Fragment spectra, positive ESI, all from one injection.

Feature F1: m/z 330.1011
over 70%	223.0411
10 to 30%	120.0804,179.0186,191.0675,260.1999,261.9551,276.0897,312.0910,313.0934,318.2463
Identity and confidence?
Losses from the precursor: H2O to 312.0910. RT 0.9 min.

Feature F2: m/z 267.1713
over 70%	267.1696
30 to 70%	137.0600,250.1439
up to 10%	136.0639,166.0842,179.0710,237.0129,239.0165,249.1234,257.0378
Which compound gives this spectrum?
Unknown. RT 1.7 min.

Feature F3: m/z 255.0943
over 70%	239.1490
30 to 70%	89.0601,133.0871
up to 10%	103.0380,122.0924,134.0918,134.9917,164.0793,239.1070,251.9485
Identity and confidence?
Low-mass fragments fit 89.0601 C4H9O2+. Possible markers: 89.0601 (polyethylene glycol unit). RT 1.8 min.

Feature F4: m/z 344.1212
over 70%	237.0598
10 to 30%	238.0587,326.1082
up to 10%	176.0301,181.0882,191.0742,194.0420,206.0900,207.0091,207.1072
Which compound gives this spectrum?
Unassigned. RT 2.0 min.

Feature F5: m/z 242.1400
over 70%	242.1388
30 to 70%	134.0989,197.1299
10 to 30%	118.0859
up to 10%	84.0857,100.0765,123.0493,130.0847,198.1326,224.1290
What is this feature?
Ion formula probably C12H20NO4+. This scan alone may not settle the call. RT 2.0 min.

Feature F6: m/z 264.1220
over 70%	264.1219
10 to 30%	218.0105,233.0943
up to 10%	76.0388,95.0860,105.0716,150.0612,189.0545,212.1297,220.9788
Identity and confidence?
Ion formula probably C12H19NNaO4+. Another ion of the same compound would help confirm this. RT 2.1 min.

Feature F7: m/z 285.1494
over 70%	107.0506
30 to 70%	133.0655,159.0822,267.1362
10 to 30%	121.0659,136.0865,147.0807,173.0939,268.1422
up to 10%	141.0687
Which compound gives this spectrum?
Fragment formulas: 159.0822 C11H11O+, 147.0807 C10H11O+, 133.0655 C9H9O+, 121.0659 C8H9O+, 107.0506 C7H7O+. Tentatively Enterodiol, OCC(Cc1cccc(O)c1)C(CO)Cc1cccc(O)c1 (C18H22O4, [M+H-H2O]+). Estimated probability 0.61. RT 3.5 min.
Candidates, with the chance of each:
- Enterodiol, OCC(Cc1cccc(O)c1)C(CO)Cc1cccc(O)c1 as [M+H-H2O]+ (0.61)
- Oc1cccc(CC2COCC2Cc2cccc(O)c2)c1 as [M+H]+ (0.21)
- none of these (0.18)

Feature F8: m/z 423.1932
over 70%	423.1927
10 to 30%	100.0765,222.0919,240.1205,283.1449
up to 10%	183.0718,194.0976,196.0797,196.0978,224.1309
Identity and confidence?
Low-mass fragments fit 100.0765 C5H10NO+. RT 3.6 min.

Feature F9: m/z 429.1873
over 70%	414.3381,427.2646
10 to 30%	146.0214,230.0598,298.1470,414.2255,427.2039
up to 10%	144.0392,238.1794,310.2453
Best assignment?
Not annotated. RT 4.1 min.

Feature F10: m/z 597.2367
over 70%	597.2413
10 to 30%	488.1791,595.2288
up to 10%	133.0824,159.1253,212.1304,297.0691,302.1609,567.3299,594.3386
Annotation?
Ion formula C33H35FN2NaO6+; adduct and structure open. Another ion of the same compound would help confirm this. Estimated probability 0.98. RT 4.5 min.

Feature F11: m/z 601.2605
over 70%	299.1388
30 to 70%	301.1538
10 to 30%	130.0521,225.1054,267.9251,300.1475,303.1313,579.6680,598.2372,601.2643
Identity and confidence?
Not annotated. RT 4.5 min.

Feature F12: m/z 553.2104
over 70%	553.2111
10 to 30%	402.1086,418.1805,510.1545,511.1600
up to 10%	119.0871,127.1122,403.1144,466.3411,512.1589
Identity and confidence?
Low-mass fragments fit 119.0871 C9H11+. RT 5.5 min.

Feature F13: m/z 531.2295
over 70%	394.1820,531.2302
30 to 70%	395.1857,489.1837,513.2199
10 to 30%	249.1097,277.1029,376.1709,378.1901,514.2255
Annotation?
Ranked ion formulas (unconfirmed): C26H35N4O6S+, score 0.09. Losses from the precursor: H2O to 513.2199, C3H6 to 489.1837. RT 5.6 min.

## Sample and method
Species: Homo sapiens
Instrument: maXis
Preparation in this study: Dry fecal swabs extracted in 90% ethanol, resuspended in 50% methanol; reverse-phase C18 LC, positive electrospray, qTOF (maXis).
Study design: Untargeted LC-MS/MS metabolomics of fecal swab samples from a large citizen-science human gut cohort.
Clinical group: healthy
Extract: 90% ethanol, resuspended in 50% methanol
Material: feces
Study: AmericanGut3K dataset
